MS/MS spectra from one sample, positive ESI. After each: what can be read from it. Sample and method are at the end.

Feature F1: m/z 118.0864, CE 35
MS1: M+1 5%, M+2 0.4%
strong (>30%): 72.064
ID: Tentative composition C5H12NO2+. Some main peaks are unassigned, so the spectrum may be mixed. It comes off at 7.2 min.

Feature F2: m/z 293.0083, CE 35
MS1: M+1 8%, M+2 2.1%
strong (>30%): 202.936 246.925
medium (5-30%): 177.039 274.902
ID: Reads as inorganic or metal-containing ion. Estimated probability 0.80. It comes off at 7.3 min.

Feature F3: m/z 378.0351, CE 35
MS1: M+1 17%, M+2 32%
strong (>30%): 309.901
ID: Reads as inorganic or metal-containing ion. A better scan would help confirm this. Estimated probability 0.78. It comes off at 9.1 min.

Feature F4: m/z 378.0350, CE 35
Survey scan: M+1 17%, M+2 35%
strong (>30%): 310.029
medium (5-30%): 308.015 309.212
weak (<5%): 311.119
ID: Reads as inorganic or metal-containing ion. A better scan would help confirm this. Estimated probability 0.78. It comes off at 9.4 min.

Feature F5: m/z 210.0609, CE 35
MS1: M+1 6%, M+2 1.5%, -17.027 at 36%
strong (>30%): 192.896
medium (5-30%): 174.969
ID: Reads as inorganic or metal-containing ion. A better scan would help confirm this. Estimated probability 0.78. It comes off at 9.0 min.

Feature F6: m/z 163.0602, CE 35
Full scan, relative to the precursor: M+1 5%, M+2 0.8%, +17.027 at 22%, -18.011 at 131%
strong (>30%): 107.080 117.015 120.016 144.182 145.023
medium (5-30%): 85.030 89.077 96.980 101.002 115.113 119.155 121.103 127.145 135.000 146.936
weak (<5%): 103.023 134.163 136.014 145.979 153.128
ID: Tentative composition C6H11O5+. Another ion of the same compound would help confirm this. Some main peaks are unassigned, so the spectrum may be mixed. It comes off at 8.1 min.

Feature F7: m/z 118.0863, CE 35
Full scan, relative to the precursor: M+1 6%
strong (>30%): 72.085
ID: Composition C5H12NO2+; not identified further. A better scan would help confirm this. Some main peaks are unassigned, so the spectrum may be mixed. It comes off at 7.2 min.

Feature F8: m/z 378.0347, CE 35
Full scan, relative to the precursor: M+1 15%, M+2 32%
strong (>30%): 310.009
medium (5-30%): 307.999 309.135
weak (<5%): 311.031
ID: Reads as inorganic or metal-containing ion. A better scan would help confirm this. Estimated probability 0.78. It comes off at 8.3 min.

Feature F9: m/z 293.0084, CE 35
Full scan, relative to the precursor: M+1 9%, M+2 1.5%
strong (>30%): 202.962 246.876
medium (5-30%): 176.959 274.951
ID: Reads as inorganic or metal-containing ion. A better scan would help confirm this. Estimated probability 0.78. It comes off at 7.9 min.

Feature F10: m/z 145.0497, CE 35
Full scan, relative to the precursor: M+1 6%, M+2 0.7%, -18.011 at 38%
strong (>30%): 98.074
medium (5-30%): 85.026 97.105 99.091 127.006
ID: Tentative composition C6H9O4+. Some main peaks are unassigned, so the spectrum may be mixed. It comes off at 7.2 min.

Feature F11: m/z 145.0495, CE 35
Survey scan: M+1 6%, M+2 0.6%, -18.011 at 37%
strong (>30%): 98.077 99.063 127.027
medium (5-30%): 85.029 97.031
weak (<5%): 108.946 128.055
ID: Tentative composition C6H9O4+. A better scan would help confirm this. Some main peaks are unassigned, so the spectrum may be mixed. It comes off at 9.3 min.

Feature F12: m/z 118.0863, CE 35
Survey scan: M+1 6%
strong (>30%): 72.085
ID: Composition C5H12NO2+; not identified further. A better scan would help confirm this. It comes off at 7.3 min.

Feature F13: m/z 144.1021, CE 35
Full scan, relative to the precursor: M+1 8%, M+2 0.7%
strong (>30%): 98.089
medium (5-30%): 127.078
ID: Tentative composition C7H14NO2+. Some main peaks are unassigned, so the spectrum may be mixed. It comes off at 7.2 min.

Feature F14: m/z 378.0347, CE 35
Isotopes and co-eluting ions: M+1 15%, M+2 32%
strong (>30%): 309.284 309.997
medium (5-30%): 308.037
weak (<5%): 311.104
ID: Reads as inorganic or metal-containing ion. A better scan would help confirm this. Estimated probability 0.78. It comes off at 7.9 min.

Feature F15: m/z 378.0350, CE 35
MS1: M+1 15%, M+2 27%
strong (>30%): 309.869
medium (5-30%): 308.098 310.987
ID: Reads as inorganic or metal-containing ion. A better scan would help confirm this. Estimated probability 0.78. It comes off at 7.6 min.

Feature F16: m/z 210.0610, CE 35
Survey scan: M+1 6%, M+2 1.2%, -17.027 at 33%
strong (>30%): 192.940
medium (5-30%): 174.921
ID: Reads as inorganic or metal-containing ion. A better scan would help confirm this. Estimated probability 0.78. It comes off at 8.9 min.

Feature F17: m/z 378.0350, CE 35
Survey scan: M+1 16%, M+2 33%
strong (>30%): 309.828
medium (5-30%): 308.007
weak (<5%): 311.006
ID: Reads as inorganic or metal-containing ion. A better scan would help confirm this. Estimated probability 0.78. It comes off at 7.5 min.

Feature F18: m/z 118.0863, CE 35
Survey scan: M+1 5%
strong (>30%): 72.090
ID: Tentative composition C5H12NO2+. A better scan would help confirm this. Some main peaks are unassigned, so the spectrum may be mixed. It comes off at 7.2 min.

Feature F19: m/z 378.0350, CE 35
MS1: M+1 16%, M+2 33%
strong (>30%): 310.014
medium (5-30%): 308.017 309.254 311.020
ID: Reads as inorganic or metal-containing ion. A better scan would help confirm this. Estimated probability 0.78. It comes off at 7.5 min.

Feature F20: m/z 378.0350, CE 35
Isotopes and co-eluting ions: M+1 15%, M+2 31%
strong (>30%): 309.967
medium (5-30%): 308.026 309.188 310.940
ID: Reads as inorganic or metal-containing ion. A better scan would help confirm this. Estimated probability 0.78. It comes off at 9.0 min.

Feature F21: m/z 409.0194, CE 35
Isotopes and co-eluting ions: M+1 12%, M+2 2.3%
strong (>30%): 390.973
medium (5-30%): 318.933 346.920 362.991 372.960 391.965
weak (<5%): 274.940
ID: Reads as inorganic or metal-containing ion. A better scan would help confirm this. Estimated probability 0.78. It comes off at 9.1 min.

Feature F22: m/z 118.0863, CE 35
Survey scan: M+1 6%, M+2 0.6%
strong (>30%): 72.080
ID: Composition C5H12NO2+; not identified further. Estimated probability 1.00. It comes off at 7.2 min.
Fragment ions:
72.080: C4H10N+ loss of CH2O2

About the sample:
Listed for the study as a whole: Jatropha curcas, blank sample
Instrument: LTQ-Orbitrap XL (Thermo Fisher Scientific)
This injection: isolate: KDRI2022_SE15_JC0003; tissue: fruit; dev stage: stage 3; organism: Jatropha curcas
Title: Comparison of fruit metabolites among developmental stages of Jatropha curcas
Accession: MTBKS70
